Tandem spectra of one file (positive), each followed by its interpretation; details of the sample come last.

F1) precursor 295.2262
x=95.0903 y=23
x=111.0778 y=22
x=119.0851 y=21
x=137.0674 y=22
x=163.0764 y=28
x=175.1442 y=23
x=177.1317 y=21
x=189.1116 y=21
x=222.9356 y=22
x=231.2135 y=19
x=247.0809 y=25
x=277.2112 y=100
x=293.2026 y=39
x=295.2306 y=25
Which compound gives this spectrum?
Tentative composition C18H31O3+. Some main peaks are unassigned, so the spectrum may be mixed. tR 4.6 min.

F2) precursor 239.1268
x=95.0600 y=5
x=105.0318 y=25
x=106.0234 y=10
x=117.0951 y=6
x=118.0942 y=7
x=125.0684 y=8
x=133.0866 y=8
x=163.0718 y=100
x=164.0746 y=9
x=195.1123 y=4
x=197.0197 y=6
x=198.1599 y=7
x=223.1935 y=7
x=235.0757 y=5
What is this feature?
Composition C13H19O4+; not identified further. This scan alone may not settle the call. Some main peaks are unassigned, so the spectrum may be mixed. tR 4.6 min.

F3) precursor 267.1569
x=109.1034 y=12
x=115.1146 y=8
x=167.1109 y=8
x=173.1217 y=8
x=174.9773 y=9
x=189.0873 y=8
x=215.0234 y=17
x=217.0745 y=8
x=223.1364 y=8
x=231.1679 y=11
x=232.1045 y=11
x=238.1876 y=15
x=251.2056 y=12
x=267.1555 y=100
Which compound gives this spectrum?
Tentative composition C15H23O4+. This scan alone may not settle the call. tR 4.6 min.

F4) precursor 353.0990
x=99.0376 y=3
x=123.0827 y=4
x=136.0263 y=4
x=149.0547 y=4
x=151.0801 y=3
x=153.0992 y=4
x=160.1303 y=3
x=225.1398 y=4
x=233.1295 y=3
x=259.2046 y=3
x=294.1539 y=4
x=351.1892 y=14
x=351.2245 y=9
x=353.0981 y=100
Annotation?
Composition C18H18NaO6+; not identified further. Another ion of the same compound would help confirm this. tR 4.6 min.

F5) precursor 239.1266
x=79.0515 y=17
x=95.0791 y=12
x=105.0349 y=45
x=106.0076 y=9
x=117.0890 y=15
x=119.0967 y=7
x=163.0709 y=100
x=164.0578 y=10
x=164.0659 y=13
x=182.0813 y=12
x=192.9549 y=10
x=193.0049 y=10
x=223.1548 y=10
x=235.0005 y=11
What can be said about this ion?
Composition C13H19O4+; not identified further. This scan alone may not settle the call. Some main peaks are unassigned, so the spectrum may be mixed. tR 4.6 min.

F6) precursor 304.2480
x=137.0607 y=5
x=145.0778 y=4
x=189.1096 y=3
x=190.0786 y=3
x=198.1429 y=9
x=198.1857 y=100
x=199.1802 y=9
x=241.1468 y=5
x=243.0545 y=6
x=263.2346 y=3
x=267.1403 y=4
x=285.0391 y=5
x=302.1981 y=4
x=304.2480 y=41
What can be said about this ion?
Ion C16H34NO4+, likely [M+H]+ of C16H33NO4; structure open. This scan alone may not settle the call. (p = 0.91). tR 4.6 min.
Possible structures for C16H33NO4 [M+H]+ (probability): 0.21 CCCCCCCCCC(=O)NCCOCCOCCO (in silico) | 0.79 not listed
Assigned peaks: m/z 137.0607 C8H9O2+ | m/z 198.1857 C12H24NO+ | m/z 304.2480 precursor

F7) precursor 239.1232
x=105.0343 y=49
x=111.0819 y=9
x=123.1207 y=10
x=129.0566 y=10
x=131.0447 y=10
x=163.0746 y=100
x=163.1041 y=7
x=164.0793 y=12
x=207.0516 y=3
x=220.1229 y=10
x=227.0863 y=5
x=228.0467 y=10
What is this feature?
Tentative composition C11H20NaO4+. This scan alone may not settle the call. tR 4.6 min.

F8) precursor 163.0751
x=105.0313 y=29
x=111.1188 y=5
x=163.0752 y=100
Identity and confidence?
Composition C10H11O2+; not identified further. This scan alone may not settle the call. tR 4.7 min.

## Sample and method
Source given for the study: environmental samples
Mass spectrometer: maXis
This injection: setting: temperate forest facility; material: soil swab near human cadaver; method: reverse phase C18, positive ESI, maXis II; treatment: cadaver decomposition
Project: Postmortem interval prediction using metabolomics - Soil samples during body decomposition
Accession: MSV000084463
